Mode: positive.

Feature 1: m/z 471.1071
112.040 51 C5H6NO2+
130.050 14 C5H8NO3+
141.018 17 C6H5O4+
208.043 50 C10H10NO2S+
225.069 12
228.050 28 C9H10NO6+
246.061 13 C9H12NO7+
270.061 28 C11H12NO7+
271.075 16 C11H15N2O4S+
288.072 100 C11H14NO8+
295.075 29 C13H15N2O4S+
313.086 64 C13H17N2O5S+
429.096 21 C17H21N2O9S+ (C2H2O lost)
471.106 23 precursor
Assignment: Ion formula probably C19H23N2O10S+. CE 20.

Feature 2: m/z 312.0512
151.038 1 C8H7O3+
180.088 1
181.072 3 C6H13O6+
186.019 7
201.956 1
270.978 1
271.985 1
282.990 1
287.985 1
288.988 1
293.982 1
294.079 1
295.013 1
312.051 100 precursor
Assignment: Ion C11H15NNaO6S+, likely [M+Na]+ of C11H15NO6S; structure open. Class: Carboxylic acids and derivatives. A better scan would help confirm this. CE 10.

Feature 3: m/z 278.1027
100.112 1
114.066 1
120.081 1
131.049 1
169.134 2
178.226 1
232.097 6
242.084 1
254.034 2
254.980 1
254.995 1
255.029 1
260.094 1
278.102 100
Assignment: Ion C14H16NO5+, likely [M+H]+ of C14H15NO5; structure open. CE 10.

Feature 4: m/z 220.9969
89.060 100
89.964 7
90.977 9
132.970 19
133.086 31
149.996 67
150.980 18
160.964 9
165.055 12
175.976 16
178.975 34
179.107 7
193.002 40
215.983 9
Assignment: Likely iron adduct ion: FeC3H9N4O4+. CE 20.

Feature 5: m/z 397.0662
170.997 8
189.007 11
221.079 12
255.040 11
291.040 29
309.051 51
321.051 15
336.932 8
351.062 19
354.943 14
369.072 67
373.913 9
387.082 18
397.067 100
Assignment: Precursor loses CO to 369.072, CH2O2 to 351.062. Formula candidates: C11H17N4O10S+ (score 0.10, explains 77%). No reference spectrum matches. CE 20.

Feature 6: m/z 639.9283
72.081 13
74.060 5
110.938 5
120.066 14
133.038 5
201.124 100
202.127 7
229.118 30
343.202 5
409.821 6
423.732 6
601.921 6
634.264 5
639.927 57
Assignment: Fragments with one fitting formula: 120.066 C4H10NO3+, 74.060 C3H8NO+, 72.081 C4H10N+. No formula scored well. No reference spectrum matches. CE 20.

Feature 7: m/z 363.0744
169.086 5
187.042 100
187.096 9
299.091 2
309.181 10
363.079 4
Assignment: Ion formula probably C16H16N2O6P+. CE 20.
Possible structures for C16H15N2O6P [M+H]+ (probability): Fosphenytoin, O=C1NC(c2ccccc2)(c2ccccc2)C(=O)N1COP(=O)(O)O: 26%; none of these: 74%

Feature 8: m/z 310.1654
251.092 100 C13H15O5+ (C3H9N lost)
310.165 10 precursor
Assignment: Ion formula probably C16H24NO5+. CE 20.

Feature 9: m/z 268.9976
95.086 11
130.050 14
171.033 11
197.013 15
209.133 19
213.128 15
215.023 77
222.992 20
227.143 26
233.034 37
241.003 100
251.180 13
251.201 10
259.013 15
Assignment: Precursor loses CO to 241.003, CH2O2 to 222.992. No formula scored well. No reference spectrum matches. CE 20.

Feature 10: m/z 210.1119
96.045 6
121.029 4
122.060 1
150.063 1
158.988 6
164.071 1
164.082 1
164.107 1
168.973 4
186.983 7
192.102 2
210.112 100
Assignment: Precursor loses H2O to 192.102, CH2O2 to 164.107, C2H6O to 164.071. Fragments with one fitting formula: 164.107 C10H14NO+, 122.060 C7H8NO+, 96.045 C5H6NO+. No formula scored well. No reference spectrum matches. CE 20.

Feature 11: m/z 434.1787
174.927 2
177.055 5 C10H9O3+
178.058 2
180.232 2
197.093 2
199.021 8 C6H8NaO6+
240.102 2
253.790 3
258.112 9 C15H16NO3+
258.146 100 C14H21NNaO2+
276.801 2
302.000 3
315.815 2
430.938 2
Assignment: Ion C20H29NNaO8+, likely [M+Na]+ of C20H29NO8; structure open. Class: Organooxygen compounds. Another ion of the same compound would help confirm this. CE 40.

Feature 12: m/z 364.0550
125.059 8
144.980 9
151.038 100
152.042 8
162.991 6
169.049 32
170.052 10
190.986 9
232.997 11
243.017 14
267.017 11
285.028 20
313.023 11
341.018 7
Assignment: Likely calcium adduct ion: CaC11H18NO10+. CE 25.

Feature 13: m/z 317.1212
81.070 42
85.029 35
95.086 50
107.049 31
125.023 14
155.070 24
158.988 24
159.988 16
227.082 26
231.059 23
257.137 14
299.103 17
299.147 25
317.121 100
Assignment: Fragments with one fitting formula: 155.070 C8H11O3+, 125.023 C6H5O3+, 107.049 C7H7O+, 95.086 C7H11+, 85.029 C4H5O2+, 81.070 C6H9+. No formula scored well. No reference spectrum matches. CE 40.

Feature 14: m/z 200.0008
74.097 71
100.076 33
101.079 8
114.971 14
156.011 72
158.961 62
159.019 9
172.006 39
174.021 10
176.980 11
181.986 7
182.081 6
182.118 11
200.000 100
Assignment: Likely iron adduct ion: FeC6H10NO3+. CE 10.

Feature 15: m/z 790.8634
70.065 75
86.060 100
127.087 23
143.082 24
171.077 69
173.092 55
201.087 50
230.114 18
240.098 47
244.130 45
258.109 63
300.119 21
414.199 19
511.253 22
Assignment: Fragments with one fitting formula: 173.092 C7H13N2O3+, 171.077 C7H11N2O3+, 143.082 C6H11N2O2+, 127.087 C6H11N2O+, 86.060 C4H8NO+, 70.065 C4H8N+. No formula scored well. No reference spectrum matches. CE 40.

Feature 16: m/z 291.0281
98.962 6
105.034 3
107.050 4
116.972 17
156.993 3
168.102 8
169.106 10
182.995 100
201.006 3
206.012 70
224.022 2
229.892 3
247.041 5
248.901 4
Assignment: Formula candidates: C12H8ClN4O3+ (score 0.42, explains 57%). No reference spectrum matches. CE 25.

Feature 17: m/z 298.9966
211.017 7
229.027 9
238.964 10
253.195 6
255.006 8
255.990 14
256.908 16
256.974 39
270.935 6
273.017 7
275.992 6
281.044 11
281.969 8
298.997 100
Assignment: Precursor loses HNCO to 255.990, CO2 to 255.006. No formula scored well. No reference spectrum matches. CE 10.

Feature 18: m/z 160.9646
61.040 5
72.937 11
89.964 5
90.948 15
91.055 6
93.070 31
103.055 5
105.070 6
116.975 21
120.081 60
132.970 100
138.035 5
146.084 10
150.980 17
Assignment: Reads as inorganic or metal-containing ion. CE 30.

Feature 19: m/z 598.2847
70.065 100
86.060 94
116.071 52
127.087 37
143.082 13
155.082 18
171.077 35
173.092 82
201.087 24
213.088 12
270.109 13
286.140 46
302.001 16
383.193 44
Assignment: Fragments with one fitting formula: 173.092 C7H13N2O3+, 171.077 C7H11N2O3+, 155.082 C7H11N2O2+, 143.082 C6H11N2O2+, 127.087 C6H11N2O+, 116.071 C5H10NO2+, 86.060 C4H8NO+, 70.065 C4H8N+. No formula scored well. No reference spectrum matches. CE 40.

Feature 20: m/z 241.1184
130.086 2
134.097 8 C9H12N+
197.129 100 C10H17N2O2+ (CO2 lost)
200.001 12
218.011 3
223.096 2
241.120 7 precursor
Assignment: Ion formula probably C11H17N2O4+. CE 10.

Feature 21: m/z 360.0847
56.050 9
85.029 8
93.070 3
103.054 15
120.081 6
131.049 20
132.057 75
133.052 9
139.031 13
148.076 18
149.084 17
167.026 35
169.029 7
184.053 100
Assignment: Precursor loses C6H8O6 to 184.053. Formula candidates: C14H19NO8P+ (score 0.87, explains 96%). Under C14H19NO8P+: assigned ions: 148.076 C9H10NO+, 131.049 C9H7O+, 120.081 C8H10N+, 103.054 C8H7+, 85.029 C4H5O2+, 56.050 C3H6N+. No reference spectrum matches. CE 60.

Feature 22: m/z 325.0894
85.028 13 C4H5O2+
114.066 8
137.096 7 C9H13O+
149.057 100 C7H10NaO2+
151.039 7 C8H7O3+
155.118 12
165.091 45 C10H13O2+
181.097 13
183.113 16
200.001 6
218.012 22
236.023 13
262.002 8
308.027 8
Assignment: Ion C13H18NaO8+, likely [M+Na]+ of C13H18O8; structure open. CE 30.

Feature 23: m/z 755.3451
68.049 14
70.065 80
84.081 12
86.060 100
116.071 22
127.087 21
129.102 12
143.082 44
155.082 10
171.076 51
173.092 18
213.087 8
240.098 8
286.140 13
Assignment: Fragments with one fitting formula: 173.092 C7H13N2O3+, 171.076 C7H11N2O3+, 155.082 C7H11N2O2+, 143.082 C6H11N2O2+, 129.102 C6H13N2O+, 127.087 C6H11N2O+, 116.071 C5H10NO2+, 86.060 C4H8NO+, 84.081 C5H10N+, 70.065 C4H8N+, 68.049 C4H6N+. Formula candidates: C45H47N4O7+ (score 0.09, explains 95%). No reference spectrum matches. CE 60.

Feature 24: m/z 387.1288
177.055 3
211.097 100 C11H15O4+
211.131 10
387.129 6 precursor
Assignment: Ion formula probably C17H23O10+. CE 20.

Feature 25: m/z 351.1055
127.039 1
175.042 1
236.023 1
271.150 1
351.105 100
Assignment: Ion formula probably C15H20NaO8+. A better scan would help confirm this. CE 20.

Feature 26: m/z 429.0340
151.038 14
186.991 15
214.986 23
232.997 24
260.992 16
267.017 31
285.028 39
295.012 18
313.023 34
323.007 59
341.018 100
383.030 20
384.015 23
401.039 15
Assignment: Reads as metal adduct ion. CE 20.

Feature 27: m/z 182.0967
158.988 1
167.073 5 C12H9N+•
182.096 100 precursor
Assignment: Ion C13H12N+, likely [M+H]+ of C13H11N; structure open. CE 15.

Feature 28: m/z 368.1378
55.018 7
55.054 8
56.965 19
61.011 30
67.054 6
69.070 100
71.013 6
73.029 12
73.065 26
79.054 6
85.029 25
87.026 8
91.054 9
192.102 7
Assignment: Formula candidates: C14H26NO8S+ (score 0.87, explains 90%). Under C14H26NO8S+: fragments: 192.102 C11H14NO2+, 91.054 C7H7+, 87.026 C4H7S+, 85.029 C4H5O2+, 79.054 C6H7+, 73.065 C4H9O+, 73.029 C3H5O2+, 71.013 C3H3O2+, 69.070 C5H9+, 67.054 C5H7+, 61.011 C2H5S+, 55.054 C4H7+, 55.018 C3H3O+. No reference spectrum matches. CE 80.

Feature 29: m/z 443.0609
187.002 5
214.997 8
233.008 9
247.023 3
275.018 100 C13H7O7+
276.022 4
293.029 18 C13H9O8+
379.092 3
383.032 4
401.002 8
401.038 8
402.003 6
402.996 9
443.061 21 precursor
Assignment: Ion formula probably C21H15O11+. CE 10.

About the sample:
Organism listed for the study: Homo sapiens
Title: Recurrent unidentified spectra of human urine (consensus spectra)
